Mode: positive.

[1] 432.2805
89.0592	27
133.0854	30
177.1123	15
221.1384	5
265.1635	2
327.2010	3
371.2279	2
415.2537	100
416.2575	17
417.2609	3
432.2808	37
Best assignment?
[M+NH4]+ of C18H38O10, probably Nonaethylene glycol, OCCOCCOCCOCCOCCOCCOCCOCCOCCO. Likely class: Organooxygen compounds. tR 2.6 min.
Possible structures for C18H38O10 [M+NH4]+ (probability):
- Nonaethylene glycol, OCCOCCOCCOCCOCCOCCOCCOCCOCCO: 0.87
- something else: 0.13
Peak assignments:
- 89.0592 C4H9O2+ from *CCOCCO
- 133.0854 C6H13O3+ from *CCOCCOCCO
- 177.1123 C8H17O4+ from *CCOCCOCCOCCO
- 221.1384 C10H21O5+ from *CCOCCOCCOCCOCCO
- 415.2537 C18H39O10+ loss of NH3
- 432.2808 C18H42NO10+ (precursor)

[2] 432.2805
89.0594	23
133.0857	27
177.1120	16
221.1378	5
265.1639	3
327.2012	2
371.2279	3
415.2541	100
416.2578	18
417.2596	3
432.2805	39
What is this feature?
[M+NH4]+ of C18H38O10, probably Nonaethylene glycol, OCCOCCOCCOCCOCCOCCOCCOCCOCCO. Likely class: Organooxygen compounds. tR 2.6 min.
Possible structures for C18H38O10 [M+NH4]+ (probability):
- Nonaethylene glycol, OCCOCCOCCOCCOCCOCCOCCOCCOCCO: 0.87
- something else: 0.13
Peak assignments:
- 89.0594 C4H9O2+ from *CCOCCO
- 133.0857 C6H13O3+ from *CCOCCOCCO
- 177.1120 C8H17O4+ from *CCOCCOCCOCCO
- 221.1378 C10H21O5+ from *CCOCCOCCOCCOCCO
- 415.2541 C18H39O10+ loss of NH3
- 432.2805 C18H42NO10+ (precursor)

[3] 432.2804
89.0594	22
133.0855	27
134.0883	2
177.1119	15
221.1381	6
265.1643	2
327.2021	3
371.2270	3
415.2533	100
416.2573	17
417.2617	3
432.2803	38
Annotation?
[M+NH4]+ of C18H38O10, probably Nonaethylene glycol, OCCOCCOCCOCCOCCOCCOCCOCCOCCO. Likely class: Organooxygen compounds. tR 2.6 min.
Possible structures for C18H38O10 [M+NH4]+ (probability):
- Nonaethylene glycol, OCCOCCOCCOCCOCCOCCOCCOCCOCCO: 0.87
- something else: 0.13
Peak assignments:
- 89.0594 C4H9O2+ from *CCOCCO
- 133.0855 C6H13O3+ from *CCOCCOCCO
- 177.1119 C8H17O4+ from *CCOCCOCCOCCO
- 221.1381 C10H21O5+ from *CCOCCOCCOCCOCCO
- 415.2533 C18H39O10+ loss of NH3
- 432.2803 C18H42NO10+ (precursor)

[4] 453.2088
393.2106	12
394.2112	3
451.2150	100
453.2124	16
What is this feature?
The ion is C18H38KO10+. This ion alone may not settle the call. Some main peaks are unassigned, so the spectrum may be mixed. tR 2.6 min.

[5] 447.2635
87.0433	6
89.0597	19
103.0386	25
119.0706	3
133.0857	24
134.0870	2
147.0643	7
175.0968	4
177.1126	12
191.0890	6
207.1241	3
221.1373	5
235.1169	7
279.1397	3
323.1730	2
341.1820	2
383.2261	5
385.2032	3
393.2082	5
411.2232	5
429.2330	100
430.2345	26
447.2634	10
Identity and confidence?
Fragments with one fitting formula: 103.0386 C4H7O3+, 89.0597 C4H9O2+, 87.0433 C4H7O2+. tR 2.6 min.

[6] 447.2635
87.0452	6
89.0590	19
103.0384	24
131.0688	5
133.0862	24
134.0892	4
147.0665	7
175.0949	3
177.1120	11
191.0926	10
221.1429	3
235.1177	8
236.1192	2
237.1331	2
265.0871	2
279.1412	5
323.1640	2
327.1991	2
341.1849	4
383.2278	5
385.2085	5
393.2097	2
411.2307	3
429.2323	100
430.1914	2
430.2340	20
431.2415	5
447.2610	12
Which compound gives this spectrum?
Fragments with one fitting formula: 133.0862 C6H13O3+, 103.0384 C4H7O3+, 89.0590 C4H9O2+. tR 2.6 min.

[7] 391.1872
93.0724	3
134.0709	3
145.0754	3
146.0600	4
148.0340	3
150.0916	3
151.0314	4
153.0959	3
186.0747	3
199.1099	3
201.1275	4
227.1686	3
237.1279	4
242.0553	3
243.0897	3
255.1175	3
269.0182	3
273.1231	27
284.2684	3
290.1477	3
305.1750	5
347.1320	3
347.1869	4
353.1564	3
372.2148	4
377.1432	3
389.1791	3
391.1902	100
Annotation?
Fragments with one fitting formula: 150.0916 C9H12NO+, 145.0754 C9H9N2+. tR 2.6 min.

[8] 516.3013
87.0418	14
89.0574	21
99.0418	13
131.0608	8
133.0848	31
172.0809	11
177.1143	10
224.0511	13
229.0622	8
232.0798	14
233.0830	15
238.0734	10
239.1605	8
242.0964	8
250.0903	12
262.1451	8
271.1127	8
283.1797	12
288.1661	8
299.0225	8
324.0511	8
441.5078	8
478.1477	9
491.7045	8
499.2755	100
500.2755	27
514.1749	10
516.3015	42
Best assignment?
C22H46NO12+; most likely C22H42O12 as [M+NH4]+. No structure assigned. This scan alone may not settle the call. tR 2.6 min.
Possible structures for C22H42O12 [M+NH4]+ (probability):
- OCCOCCOCCOCCOC1COC2C(OCCOCCOCCOCCO)COC12: 0.33
- O=C(CCCCC(=O)OCCOCCOCCOCCO)OCCOCCOCCOCCO: 0.05
- something else: 0.62
Peak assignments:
- 133.0848 C6H13O3+
- 177.1143 C11H15NO+•
- 232.0798 C9H14NO6+
- 233.0830 C16H11NO+•
- 242.0964 C18H12N+
- 250.0903 C9H16NO7+
- 271.1127 C20H15O+
- 499.2755 C22H43O12+ loss of NH3
- 516.3015 C22H46NO12+ (precursor)

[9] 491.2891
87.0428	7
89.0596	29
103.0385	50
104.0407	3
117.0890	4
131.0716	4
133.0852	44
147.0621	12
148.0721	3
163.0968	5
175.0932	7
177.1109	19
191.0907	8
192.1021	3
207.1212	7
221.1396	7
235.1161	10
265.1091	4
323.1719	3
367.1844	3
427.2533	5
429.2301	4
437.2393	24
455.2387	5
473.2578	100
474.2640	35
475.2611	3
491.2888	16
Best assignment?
Best ion formula, uncertain: C28H44O5P+. This spectrum alone may not be enough to confirm it. tR 2.7 min.

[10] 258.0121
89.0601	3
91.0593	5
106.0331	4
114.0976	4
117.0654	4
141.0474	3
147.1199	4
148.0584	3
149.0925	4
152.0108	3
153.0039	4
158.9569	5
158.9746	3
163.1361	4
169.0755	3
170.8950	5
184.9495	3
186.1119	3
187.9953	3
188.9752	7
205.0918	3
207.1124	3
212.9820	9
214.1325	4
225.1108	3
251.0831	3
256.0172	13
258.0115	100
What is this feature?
Not annotated. tR 2.7 min.

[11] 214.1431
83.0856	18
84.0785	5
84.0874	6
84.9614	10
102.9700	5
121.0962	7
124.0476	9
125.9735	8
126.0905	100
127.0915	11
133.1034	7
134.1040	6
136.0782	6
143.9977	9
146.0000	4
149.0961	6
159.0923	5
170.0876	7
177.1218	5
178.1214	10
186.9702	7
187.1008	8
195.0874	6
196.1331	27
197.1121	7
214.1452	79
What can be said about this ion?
Ranked ion formulas (unconfirmed): C11H20NO3+, score 0.84. Under C11H20NO3+: main product ions: 196.1331 C11H18NO2+, 178.1214 C11H16NO+, 149.0961 C10H13O+, 126.0905 C7H12NO+, 83.0856 C6H11+. Losses from the precursor: H2O to 196.1331. tR 2.7 min.

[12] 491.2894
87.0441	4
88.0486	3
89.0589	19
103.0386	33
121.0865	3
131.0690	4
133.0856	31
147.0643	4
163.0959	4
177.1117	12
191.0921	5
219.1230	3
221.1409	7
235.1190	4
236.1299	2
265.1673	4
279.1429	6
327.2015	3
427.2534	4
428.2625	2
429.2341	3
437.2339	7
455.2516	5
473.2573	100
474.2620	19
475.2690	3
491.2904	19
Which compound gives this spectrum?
Best ion formula, uncertain: C28H44O5P+. This spectrum alone may not be enough to confirm it. tR 2.7 min.

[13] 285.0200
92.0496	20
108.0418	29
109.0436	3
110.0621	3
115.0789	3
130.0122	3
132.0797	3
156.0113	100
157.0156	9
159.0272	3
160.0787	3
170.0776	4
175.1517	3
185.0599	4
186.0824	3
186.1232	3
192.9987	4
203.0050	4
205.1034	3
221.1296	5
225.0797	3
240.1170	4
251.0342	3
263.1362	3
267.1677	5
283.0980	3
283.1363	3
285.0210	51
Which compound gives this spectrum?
Likely Sulfachloropyridazine, Nc1ccc(S(=O)(=O)Nc2ccc(Cl)nn2)cc1 or a close isomer (C10H9ClN4O2S, [M+H]+). Likely class: Benzene and substituted derivatives. This scan alone may not settle the call. tR 2.7 min.
Possible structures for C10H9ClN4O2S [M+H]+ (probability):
- Sulfaclozine, Nc1ccc(S(=O)(=O)Nc2cncc(Cl)n2)cc1: 0.30
- Sulfachloropyridazine, Nc1ccc(S(=O)(=O)Nc2ccc(Cl)nn2)cc1: 0.23
- sulfachlorpyrazine, Nc1ccc(S(=O)(=O)Nc2cnc(Cl)cn2)cc1: 0.03
- something else: 0.44
Peak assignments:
- 92.0496 C6H6N+
- 108.0418 C4H4N4+•
- 156.0113 C6H6NO2S+
- 285.0210 C10H10ClN4O2S+ (precursor)

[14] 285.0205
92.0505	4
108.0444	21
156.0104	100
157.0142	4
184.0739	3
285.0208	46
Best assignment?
[M+H]+ of C10H9ClN4O2S, probably Sulfachloropyridazine, Nc1ccc(S(=O)(=O)Nc2ccc(Cl)nn2)cc1. Likely class: Benzene and substituted derivatives. tR 2.7 min.
Possible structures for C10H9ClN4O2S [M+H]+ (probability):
- Sulfachloropyridazine, Nc1ccc(S(=O)(=O)Nc2ccc(Cl)nn2)cc1: 0.88
- Sulfaclozine, Nc1ccc(S(=O)(=O)Nc2cncc(Cl)n2)cc1: 0.04
- something else: 0.08
Peak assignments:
- 108.0444 C6H6NO+
- 156.0104 C6H6NO2S+ from *S(=O)(=O)c1ccc(N)cc1
- 285.0208 C10H10ClN4O2S+ (precursor)

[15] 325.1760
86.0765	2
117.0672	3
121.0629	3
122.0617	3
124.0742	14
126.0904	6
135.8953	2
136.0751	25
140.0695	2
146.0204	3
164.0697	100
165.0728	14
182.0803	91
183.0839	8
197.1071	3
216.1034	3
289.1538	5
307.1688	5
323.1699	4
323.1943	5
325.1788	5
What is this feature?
Best ion formula, uncertain: C16H25N2O5+. This ion alone may not settle the call. tR 2.7 min.
Peak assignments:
- 126.0904 C7H12NO+
- 136.0751 C8H10NO+
- 164.0697 C9H10NO2+
- 182.0803 C9H12NO3+
- 289.1538 C16H21N2O3+ loss of 2 H2O
- 325.1788 C16H25N2O5+ (precursor)

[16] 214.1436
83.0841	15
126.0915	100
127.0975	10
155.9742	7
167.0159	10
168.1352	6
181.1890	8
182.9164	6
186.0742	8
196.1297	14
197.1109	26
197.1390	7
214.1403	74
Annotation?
Ranked ion formulas (unconfirmed): C11H20NO3+, score 0.45. Fragments with one fitting formula: 126.0915 C7H12NO+. tR 2.7 min.

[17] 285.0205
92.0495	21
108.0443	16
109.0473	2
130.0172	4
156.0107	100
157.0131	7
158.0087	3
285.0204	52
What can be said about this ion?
[M+H]+ of C10H9ClN4O2S, probably Sulfachloropyridazine, Nc1ccc(S(=O)(=O)Nc2ccc(Cl)nn2)cc1. Likely class: Benzene and substituted derivatives. tR 2.8 min.
Possible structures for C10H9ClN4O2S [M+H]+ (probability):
- Sulfachloropyridazine, Nc1ccc(S(=O)(=O)Nc2ccc(Cl)nn2)cc1: 0.90
- Sulfaclozine, Nc1ccc(S(=O)(=O)Nc2cncc(Cl)n2)cc1: 0.04
- something else: 0.06
Peak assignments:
- 92.0495 C6H6N+ from *c1ccc(N)cc1
- 108.0443 C6H6NO+
- 156.0107 C6H6NO2S+ from *S(=O)(=O)c1ccc(N)cc1
- 285.0204 C10H10ClN4O2S+ (precursor)

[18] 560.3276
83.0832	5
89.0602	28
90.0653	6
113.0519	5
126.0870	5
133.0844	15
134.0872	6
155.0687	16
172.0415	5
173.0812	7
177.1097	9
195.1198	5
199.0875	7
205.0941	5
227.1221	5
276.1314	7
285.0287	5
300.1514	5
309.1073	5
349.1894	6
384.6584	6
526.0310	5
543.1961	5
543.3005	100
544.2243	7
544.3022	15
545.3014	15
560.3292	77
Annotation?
Best ion formula, uncertain: C24H50NO13+. This scan alone may not settle the call. tR 2.8 min.
Peak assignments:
- 89.0602 C4H9O2+
- 173.0812 C8H13O4+
- 543.3005 C24H47O13+ loss of NH3
- 560.3292 C24H50NO13+ (precursor)

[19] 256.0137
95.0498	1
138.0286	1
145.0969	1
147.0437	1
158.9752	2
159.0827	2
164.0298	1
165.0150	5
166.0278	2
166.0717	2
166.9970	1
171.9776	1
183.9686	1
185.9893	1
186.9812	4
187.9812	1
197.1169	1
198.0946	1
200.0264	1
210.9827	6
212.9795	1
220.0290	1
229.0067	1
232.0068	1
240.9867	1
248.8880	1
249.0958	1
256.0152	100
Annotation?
Best ion formula, uncertain: C9H8Cl2N5+. This scan alone may not settle the call. tR 2.8 min.

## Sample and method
Sample origin: Homo sapiens
Acquired on: maXis
Study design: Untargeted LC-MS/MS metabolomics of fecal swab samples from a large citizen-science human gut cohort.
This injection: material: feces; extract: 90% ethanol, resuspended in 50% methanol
Project: AmericanGut3K dataset
Keywords: Fecal
